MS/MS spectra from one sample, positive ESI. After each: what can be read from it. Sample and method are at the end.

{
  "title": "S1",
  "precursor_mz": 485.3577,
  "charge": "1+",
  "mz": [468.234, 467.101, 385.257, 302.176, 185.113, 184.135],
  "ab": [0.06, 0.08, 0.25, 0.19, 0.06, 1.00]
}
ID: Best ion formula, uncertain: C26H49N2O6+. A better scan would help confirm this. Some main peaks are unassigned, so the spectrum may be mixed. Retention time: 3.5 min.

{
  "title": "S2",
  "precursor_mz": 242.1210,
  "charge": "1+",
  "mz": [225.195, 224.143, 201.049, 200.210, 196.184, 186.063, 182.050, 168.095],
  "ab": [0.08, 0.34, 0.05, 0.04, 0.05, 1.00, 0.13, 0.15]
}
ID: Best ion formula, uncertain: C12H20NO2S+. A better scan would help confirm this. Some main peaks are unassigned, so the spectrum may be mixed. Retention time: 3.6 min.

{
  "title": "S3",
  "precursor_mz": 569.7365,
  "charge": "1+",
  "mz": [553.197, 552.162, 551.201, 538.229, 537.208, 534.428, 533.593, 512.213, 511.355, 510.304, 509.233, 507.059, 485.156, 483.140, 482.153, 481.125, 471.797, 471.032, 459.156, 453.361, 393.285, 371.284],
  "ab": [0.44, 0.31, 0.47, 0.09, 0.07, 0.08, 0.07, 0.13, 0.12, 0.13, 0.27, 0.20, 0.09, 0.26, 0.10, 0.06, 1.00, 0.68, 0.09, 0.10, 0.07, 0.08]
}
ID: Likely inorganic or metal-containing ion. A better scan would help confirm this. Retention time: 3.7 min.

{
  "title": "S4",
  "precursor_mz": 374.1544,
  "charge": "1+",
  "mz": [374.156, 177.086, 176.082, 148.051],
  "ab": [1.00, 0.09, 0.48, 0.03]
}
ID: [M+H]+ of C19H22ClN5O, probably Trazodone, O=c1n(CCCN2CCN(c3cccc(Cl)c3)CC2)nc2ccccn12. The selected precursor is its M+2 isotope peak. Retention time: 3.7 min.

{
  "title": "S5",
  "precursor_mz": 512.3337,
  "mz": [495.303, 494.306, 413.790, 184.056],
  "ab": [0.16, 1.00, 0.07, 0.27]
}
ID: Ion formula C24H51NO8P+; adduct and structure open. A better scan would help confirm this. Some main peaks are unassigned, so the spectrum may be mixed. Retention time: 3.8 min.

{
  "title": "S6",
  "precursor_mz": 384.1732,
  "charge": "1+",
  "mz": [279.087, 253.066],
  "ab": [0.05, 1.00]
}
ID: [M+H]+ of C21H25N3O2S, probably Quetiapine, OCCOCCN1CCN(C2=Nc3ccccc3Sc3ccccc32)CC1. Likely class: Benzothiazepines. A better scan would help confirm this. Retention time: 3.8 min.
Fragment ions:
- 253.066 = C14H11N3S+•
Possible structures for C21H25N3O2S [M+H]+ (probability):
- Quetiapine, OCCOCCN1CCN(C2=Nc3ccccc3Sc3ccccc32)CC1 (86%)
- other (14%)

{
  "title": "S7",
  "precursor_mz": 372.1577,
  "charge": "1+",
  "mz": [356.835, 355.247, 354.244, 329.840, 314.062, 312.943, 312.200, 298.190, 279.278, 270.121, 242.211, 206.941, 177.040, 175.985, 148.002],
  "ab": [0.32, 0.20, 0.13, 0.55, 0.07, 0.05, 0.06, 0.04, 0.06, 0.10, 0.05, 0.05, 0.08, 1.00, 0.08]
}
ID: Best ion formula, uncertain: C19H23ClN5O+. A better scan would help confirm this. Retention time: 3.9 min.

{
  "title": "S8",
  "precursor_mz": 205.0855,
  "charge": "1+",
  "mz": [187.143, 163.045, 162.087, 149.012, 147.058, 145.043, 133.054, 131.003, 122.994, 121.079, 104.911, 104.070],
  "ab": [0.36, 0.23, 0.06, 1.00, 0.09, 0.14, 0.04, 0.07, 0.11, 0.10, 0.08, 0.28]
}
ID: Best ion formula, uncertain: C12H13O3+. A better scan would help confirm this. Some main peaks are unassigned, so the spectrum may be mixed. Retention time: 3.9 min.

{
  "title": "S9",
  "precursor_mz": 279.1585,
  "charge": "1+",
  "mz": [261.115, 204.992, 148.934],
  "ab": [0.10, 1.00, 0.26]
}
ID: Ion formula C16H23O4+; adduct and structure open. A better scan would help confirm this. Some main peaks are unassigned, so the spectrum may be mixed. Retention time: 3.9 min.

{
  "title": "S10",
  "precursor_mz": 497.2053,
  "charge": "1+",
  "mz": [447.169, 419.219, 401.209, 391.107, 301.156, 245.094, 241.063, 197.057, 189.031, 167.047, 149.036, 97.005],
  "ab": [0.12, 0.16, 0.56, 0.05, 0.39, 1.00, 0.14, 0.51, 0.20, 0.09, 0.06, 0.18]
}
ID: Best ion formula, uncertain: C21H39O9P2+. Retention time: 4.2 min.
Fragment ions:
- 97.005 = CH6O3P+
- 149.036 = C5H10O3P+
- 167.047 = C5H12O4P+
- 189.031 = C7H10O4P+
- 197.057 = C6H14O5P+
- 241.063 = C11H14O4P+
- 245.094 = C11H18O4P+
- 301.156 = C15H26O4P+ loss of C6H13O5P
- 401.209 = C20H34O6P+ loss of CH5O3P
- 447.169 = C20H33O7P2+ loss of CH6O2

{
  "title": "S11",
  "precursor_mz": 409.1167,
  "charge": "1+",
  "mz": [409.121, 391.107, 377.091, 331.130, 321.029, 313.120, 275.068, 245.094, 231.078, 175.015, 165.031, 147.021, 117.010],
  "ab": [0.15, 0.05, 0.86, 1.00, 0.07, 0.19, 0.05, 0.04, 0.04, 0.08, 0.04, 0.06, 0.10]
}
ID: Likely metal adduct ion. Retention time: 4.2 min.

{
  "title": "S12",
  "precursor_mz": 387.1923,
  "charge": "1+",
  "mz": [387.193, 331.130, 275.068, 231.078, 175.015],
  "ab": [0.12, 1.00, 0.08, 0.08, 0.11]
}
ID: Precursor loses C4H8 to 331.130. Candidate ion formulas, none certain: C19H32O6P+ (score 0.35, explains 100%). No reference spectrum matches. Retention time: 4.3 min.

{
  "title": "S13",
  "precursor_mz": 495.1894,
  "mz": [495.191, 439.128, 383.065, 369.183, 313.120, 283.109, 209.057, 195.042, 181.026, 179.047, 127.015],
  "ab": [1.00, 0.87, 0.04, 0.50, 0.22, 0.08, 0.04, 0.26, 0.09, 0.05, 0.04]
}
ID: Precursor loses C4H8 to 439.128. Candidate ion formulas, none certain: C21H37O9P2+ (score 0.87, explains 100%). If right, neutral C21H36O9P2, [M+H]+. Assuming C21H37O9P2+: main product ions: 439.128 C17H29O9P2+, 383.065 C13H21O9P2+, 369.183 C19H30O5P+, 313.120 C15H22O5P+, 283.109 C14H20O4P+, 209.057 C7H14O5P+, 195.042 C6H12O5P+, 181.026 C5H10O5P+, 179.047 C6H12O4P+, 127.015 C2H8O4P+. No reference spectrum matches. Retention time: 4.4 min.

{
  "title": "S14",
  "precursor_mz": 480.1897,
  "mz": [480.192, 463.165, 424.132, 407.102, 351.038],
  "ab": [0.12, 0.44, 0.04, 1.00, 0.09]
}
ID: Precursor loses NH3 to 463.165. Formula: undetermined. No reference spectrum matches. Retention time: 4.4 min.

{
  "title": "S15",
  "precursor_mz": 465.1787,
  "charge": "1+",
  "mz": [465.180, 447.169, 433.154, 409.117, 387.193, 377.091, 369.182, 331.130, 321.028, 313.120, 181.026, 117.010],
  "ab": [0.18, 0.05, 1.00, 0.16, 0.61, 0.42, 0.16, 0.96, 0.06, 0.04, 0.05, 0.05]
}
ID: Precursor loses CH4O to 433.154, C4H8 to 409.117. Candidate ion formulas, none certain: C20H35O8P2+ (score 0.81, explains 100%). If right, neutral C20H34O8P2, [M+H]+. Assuming C20H35O8P2+: peaks explained: 447.169 C20H33O7P2+, 433.154 C19H31O7P2+, 409.117 C16H27O8P2+, 377.091 C15H23O7P2+, 369.182 C19H30O5P+, 321.028 C11H15O7P2+, 313.120 C15H22O5P+, 181.026 C5H10O5P+. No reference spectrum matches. Retention time: 4.5 min.

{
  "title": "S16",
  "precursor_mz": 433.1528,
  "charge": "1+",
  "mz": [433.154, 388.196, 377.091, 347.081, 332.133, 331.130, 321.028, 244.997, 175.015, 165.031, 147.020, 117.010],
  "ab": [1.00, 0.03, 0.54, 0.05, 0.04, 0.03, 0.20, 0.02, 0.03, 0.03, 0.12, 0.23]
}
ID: Best ion formula, uncertain: C19H31O7P2+. Retention time: 4.5 min.
Fragment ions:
- 147.020 = C5H8O3P+
- 165.031 = C5H10O4P+
- 175.015 = C6H8O4P+
- 244.997 = C5H11O7P2+ loss of C14H20
- 321.028 = C11H15O7P2+ loss of C8H16
- 347.081 = C14H21O6P2+ loss of C5H10O
- 377.091 = C15H23O7P2+ loss of C4H8
- 433.154 = precursor
Possible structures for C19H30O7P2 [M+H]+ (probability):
- CC(C)(C)c1ccc(OP2(=O)OCC3(COP(=O)(O)C3)CO2)c(C(C)(C)C)c1 (in silico) (16%)
- other (84%)

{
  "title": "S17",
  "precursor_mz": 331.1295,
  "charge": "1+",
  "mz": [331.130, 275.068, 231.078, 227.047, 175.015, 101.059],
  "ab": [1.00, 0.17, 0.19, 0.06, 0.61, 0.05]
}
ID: Best ion formula, uncertain: C18H15N6O+. Possibly formed in the source. Retention time: 4.6 min.

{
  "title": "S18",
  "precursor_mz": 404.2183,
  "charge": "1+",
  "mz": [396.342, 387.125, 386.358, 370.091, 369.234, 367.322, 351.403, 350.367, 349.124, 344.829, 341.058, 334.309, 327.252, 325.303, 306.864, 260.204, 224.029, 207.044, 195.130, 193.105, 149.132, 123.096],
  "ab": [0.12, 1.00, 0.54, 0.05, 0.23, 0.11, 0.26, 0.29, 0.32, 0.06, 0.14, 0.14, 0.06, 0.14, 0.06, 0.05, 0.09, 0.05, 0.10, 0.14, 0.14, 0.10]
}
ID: Small ions: 149.132 C11H17+. Formula: undetermined. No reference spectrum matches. Retention time: 4.6 min.

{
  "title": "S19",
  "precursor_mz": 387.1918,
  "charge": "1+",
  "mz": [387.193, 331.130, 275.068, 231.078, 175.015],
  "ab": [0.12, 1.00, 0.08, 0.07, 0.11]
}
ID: Best ion formula, uncertain: C22H23N6O+. Possibly formed in the source. Retention time: 4.6 min.
Fragment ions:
- 331.130 = C18H15N6O+ loss of C4H8
- 387.193 = precursor

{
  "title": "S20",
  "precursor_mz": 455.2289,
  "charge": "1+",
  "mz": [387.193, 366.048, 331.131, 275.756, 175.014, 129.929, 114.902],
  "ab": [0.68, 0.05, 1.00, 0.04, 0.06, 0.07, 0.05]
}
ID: C25H27N8O+; most likely C25H26N8O as [M+H]+. No structure assigned. Retention time: 4.6 min.
Fragment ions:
- 331.131 = C18H15N6O+ loss of C7H12N2
- 387.193 = C22H23N6O+ loss of C3H4N2

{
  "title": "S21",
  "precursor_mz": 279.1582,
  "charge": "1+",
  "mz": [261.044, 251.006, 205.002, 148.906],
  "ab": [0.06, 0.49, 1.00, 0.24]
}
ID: C16H23O4+; most likely C16H22O4 as [M+H]+. No structure assigned. Some main peaks are unassigned, so the spectrum may be mixed. Retention time: 4.7 min.

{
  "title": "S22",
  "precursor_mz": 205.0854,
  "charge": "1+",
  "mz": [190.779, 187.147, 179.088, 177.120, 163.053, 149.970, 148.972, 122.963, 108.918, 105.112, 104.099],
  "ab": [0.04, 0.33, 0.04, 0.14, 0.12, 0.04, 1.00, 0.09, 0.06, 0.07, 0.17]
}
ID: Best ion formula, uncertain: C12H13O3+. A better scan would help confirm this. Some main peaks are unassigned, so the spectrum may be mixed. Retention time: 4.7 min.

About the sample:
MS platform: LTQ Velos ETD
Study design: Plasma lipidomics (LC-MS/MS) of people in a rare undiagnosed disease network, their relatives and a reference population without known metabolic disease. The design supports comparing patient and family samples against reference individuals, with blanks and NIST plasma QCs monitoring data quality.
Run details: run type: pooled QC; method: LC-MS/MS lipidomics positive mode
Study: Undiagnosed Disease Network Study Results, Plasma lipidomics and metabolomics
